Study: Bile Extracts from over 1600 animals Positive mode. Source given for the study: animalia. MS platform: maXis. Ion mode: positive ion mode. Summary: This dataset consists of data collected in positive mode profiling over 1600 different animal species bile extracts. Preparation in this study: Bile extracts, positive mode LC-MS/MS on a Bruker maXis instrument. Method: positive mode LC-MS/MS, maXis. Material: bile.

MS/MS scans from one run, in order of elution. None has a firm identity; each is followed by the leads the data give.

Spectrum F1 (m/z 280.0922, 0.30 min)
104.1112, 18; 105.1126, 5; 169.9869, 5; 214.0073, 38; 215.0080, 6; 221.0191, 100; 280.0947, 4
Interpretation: Likely Glycero-3-phosphocholine, C[N+](C)(C)CCOP(=O)([O-])OCC(O)CO (C8H20NO6P, [M+Na]+). Confidence 0.81.
Annotated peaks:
  m/z 280.0947 precursor
  m/z 221.0191 C5H11NaO6P+ (piece *CCOP(=O)([O-])OCC(O)CO)
Possible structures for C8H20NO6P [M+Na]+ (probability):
  Glycero-3-phosphocholine, C[N+](C)(C)CCOP(=O)([O-])OCC(O)CO 0.81
  beta-glycerylphosphocholine, C[N+](C)(C)CCOP(=O)([O-])OC(CO)CO 0.05
  none of these 0.14

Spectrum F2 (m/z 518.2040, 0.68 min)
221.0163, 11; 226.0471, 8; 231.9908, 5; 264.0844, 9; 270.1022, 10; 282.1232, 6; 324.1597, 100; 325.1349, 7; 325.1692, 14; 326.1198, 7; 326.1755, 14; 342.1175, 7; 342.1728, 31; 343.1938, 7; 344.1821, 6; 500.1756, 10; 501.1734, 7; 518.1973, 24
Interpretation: C26H32NO10+; most likely C26H31NO10 as [M+H]+. No structure assigned. This scan alone may not settle the call. Confidence 0.73.
Annotated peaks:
  m/z 518.1973 precursor
  m/z 501.1734 C26H29O10+
  m/z 342.1728 C20H24NO4+
  m/z 342.1175 C15H20NO8+
  m/z 326.1755 C20H24NO3+
  m/z 324.1597 C20H22NO3+
Possible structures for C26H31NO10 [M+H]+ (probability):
  Naltrexone-3-glucuronide, O=C(O)C1OC(Oc2ccc3c4c2OC2C(=O)CCC5(O)C(C3)N(CC3CC3)CCC425)C(O)C(O)C1O 0.27
  O=C(O)C1OC(OC23CCC(=O)C4Oc5c(O)ccc6c5C42CCN(CC2CC2)C3C6)C(O)C(O)C1O (in silico) 0.05
  none of these 0.68

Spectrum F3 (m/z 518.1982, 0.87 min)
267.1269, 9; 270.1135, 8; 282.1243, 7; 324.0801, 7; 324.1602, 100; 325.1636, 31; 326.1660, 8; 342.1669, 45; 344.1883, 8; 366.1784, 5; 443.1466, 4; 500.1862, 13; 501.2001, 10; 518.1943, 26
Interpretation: [M+H]+ of C26H31NO10; a weak lead is Naltrexone-3-glucuronide, O=C(O)C1OC(Oc2ccc3c4c2OC2C(=O)CCC5(O)C(C3)N(CC3CC3)CCC425)C(O)C(O)C1O or something close to it. Confidence 0.51.
Annotated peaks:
  m/z 344.1883 C20H26NO4+
  m/z 324.1602 C20H22NO3+
  m/z 270.1135 C16H16NO3+
Possible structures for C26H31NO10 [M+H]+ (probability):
  Naltrexone-3-glucuronide, O=C(O)C1OC(Oc2ccc3c4c2OC2C(=O)CCC5(O)C(C3)N(CC3CC3)CCC425)C(O)C(O)C1O 0.23
  O=C(O)C1OC(OC23CCC(=O)C4Oc5c(O)ccc6c5C42CCN(CC2CC2)C3C6)C(O)C(O)C1O (in silico) 0.07
  none of these 0.70
